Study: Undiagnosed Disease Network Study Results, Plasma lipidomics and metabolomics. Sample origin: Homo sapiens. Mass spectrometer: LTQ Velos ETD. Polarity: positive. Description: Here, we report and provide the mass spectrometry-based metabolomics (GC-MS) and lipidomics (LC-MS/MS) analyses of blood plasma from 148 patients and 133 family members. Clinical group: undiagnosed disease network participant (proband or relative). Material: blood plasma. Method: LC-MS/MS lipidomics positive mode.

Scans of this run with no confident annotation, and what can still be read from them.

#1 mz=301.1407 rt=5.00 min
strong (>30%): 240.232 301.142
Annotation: Ion formula C16H22NaO4+; adduct and structure open. This ion alone may not settle the call.

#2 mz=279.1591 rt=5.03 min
strong (>30%): 149.023 [C8H5O3+ (C8H18O lost)]
medium (5-30%): 95.085 [C7H11+ (C9H12O4 lost)] 109.101 [C8H13+ (C8H10O4 lost)] 123.117 [C9H15+ (C7H8O4 lost)] 252.929 261.221 262.180
weak (<5%): 135.117 137.132 [C10H17+ (C6H6O4 lost)] 147.117 149.134 151.148 162.928 209.153
Annotation: Ion C16H23O4+, likely [M+H]+ of C16H22O4; structure open. Class: Benzene and substituted derivatives.
Ranked candidates for C16H22O4 [M+H]+: Dibutyl phthalate, CCCCOC(=O)c1ccccc1C(=O)OCCCC 30% | Diisobutyl phthalate, CC(C)COC(=O)c1ccccc1C(=O)OCC(C)C 7% | MEHP, CCCCC(CC)COC(=O)c1ccccc1C(=O)O 5% | none of these 58%

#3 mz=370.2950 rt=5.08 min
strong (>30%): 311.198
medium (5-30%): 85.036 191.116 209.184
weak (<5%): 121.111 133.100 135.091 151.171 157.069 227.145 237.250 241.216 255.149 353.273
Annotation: Ion formula probably C21H40NO4+. This scan alone may not settle the call. Much of the strong signal is not assigned to this ion.
